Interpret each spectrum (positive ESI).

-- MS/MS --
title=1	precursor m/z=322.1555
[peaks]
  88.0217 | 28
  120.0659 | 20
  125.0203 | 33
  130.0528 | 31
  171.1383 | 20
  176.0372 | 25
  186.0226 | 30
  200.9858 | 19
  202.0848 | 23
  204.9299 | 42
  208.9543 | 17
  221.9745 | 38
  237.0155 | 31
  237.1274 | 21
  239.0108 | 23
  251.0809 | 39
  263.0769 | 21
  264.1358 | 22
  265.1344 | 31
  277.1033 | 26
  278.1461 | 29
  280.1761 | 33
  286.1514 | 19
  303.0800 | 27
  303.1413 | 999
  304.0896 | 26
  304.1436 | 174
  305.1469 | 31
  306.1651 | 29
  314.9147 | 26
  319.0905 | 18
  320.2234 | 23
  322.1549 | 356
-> Ion formula probably C19H20N3O2+. A better scan would help confirm this. Retention time: 128 s.

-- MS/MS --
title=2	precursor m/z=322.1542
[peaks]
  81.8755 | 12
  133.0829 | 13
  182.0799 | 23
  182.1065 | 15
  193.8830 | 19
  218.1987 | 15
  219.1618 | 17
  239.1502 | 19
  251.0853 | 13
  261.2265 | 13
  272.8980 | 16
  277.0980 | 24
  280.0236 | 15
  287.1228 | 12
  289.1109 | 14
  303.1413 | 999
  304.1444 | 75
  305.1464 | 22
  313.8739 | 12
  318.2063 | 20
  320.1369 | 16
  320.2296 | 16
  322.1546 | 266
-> Ion formula probably C19H20N3O2+. A better scan would help confirm this. Retention time: 127 s.

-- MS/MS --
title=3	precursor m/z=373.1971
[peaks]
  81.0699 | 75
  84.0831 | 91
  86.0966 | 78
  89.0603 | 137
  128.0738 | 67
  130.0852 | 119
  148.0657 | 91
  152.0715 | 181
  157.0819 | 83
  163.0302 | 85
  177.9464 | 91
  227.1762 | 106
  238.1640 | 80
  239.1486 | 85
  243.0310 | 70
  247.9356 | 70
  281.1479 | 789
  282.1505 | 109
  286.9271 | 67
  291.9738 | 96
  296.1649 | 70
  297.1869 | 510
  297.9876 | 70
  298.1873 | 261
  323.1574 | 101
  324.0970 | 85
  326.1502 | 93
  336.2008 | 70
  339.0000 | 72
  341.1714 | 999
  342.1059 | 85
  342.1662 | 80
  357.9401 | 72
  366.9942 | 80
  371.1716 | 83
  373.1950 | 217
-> Losses from the precursor: CH4O to 341.1714. Small ions: 89.0603 C4H9O2+, 86.0966 C5H12N+, 81.0699 C6H9+. Retention time: 129 s.

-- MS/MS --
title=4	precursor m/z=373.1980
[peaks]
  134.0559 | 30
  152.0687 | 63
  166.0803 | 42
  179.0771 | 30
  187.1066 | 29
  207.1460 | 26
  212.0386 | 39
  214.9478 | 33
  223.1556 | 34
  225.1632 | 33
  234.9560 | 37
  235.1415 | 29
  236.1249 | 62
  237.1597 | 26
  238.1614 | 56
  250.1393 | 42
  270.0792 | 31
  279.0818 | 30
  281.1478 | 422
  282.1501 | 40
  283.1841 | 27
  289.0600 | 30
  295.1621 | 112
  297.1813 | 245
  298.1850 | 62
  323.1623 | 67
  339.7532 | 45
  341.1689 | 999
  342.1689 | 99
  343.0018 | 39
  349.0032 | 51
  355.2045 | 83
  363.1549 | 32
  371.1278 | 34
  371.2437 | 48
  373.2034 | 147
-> Not annotated. Retention time: 127 s.

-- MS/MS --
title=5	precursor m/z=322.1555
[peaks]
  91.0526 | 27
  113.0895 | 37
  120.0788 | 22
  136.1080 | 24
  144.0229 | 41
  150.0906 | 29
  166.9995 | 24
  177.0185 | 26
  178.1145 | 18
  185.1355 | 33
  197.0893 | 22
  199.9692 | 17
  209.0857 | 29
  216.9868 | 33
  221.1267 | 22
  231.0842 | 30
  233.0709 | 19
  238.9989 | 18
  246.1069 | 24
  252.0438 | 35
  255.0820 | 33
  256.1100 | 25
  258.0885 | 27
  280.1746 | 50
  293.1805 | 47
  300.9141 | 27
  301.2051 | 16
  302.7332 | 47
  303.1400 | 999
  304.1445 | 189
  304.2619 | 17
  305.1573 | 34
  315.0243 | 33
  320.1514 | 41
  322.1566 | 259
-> Ion formula probably C19H20N3O2+. A better scan would help confirm this. Retention time: 125 s.

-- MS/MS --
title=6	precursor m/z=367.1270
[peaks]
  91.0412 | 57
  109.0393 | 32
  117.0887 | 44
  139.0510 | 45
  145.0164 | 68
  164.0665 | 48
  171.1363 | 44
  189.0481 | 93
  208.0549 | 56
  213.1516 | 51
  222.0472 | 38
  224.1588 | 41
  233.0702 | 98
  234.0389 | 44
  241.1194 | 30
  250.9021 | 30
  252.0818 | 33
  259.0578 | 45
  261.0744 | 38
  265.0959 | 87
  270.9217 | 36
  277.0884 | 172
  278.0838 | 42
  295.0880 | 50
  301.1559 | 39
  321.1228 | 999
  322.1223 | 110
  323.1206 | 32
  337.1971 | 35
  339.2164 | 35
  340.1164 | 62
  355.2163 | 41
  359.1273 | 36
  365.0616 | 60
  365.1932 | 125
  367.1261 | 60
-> Ion formula probably C20H19N2O5+. A better scan would help confirm this. Confidence 0.77. Retention time: 134 s.
Peak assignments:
367.1261 precursor
340.1164 C19H18NO5+ (loss of HCN)
321.1228 C19H17N2O3+ (loss of CH2O2)
265.0959 C16H13N2O2+ (loss of C4H6O3)
259.0578 C14H11O5+ (loss of C6H8N2)
234.0389 C11H8NO5+ (loss of C9H11N)
233.0702 C15H9N2O+ (loss of C5H10O4)

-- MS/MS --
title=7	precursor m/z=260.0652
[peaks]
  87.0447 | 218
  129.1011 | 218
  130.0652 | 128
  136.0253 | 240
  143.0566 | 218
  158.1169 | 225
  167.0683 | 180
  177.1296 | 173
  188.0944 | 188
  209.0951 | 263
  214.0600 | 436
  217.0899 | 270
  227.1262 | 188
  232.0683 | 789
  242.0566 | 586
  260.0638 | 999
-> Losses from the precursor: CH2O2 to 214.0600. Small ions: 130.0652 C9H8N+, 87.0447 C4H7O2+. Retention time: 126 s.

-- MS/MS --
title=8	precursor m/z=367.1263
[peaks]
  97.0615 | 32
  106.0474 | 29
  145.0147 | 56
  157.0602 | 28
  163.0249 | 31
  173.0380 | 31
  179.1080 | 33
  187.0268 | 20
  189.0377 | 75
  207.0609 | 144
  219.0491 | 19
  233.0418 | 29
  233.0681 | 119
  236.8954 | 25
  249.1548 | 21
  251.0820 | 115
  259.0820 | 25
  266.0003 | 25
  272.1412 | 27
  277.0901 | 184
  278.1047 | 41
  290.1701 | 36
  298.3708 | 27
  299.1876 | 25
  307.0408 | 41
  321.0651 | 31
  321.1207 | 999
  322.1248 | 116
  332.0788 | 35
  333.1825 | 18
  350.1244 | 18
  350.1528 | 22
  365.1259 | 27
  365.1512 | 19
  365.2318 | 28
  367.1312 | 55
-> C20H19N2O5+; most likely C20H18N2O5 as [M+H]+. No structure assigned. A better scan would help confirm this. Confidence 0.73. Retention time: 133 s.
Peak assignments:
367.1312 precursor
321.1207 C19H17N2O3+ (loss of CH2O2)
251.0820 C15H11N2O2+ (loss of C5H8O3)
233.0681 C12H11NO4+•

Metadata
Source: Homo sapiens
Mass spectrometer: maXis
Study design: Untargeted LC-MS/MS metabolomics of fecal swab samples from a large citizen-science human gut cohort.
This injection: material: feces; extract: 90% ethanol, resuspended in 50% methanol; clinical group: healthy
Data set: AmericanGut3K dataset
Tags: Fecal
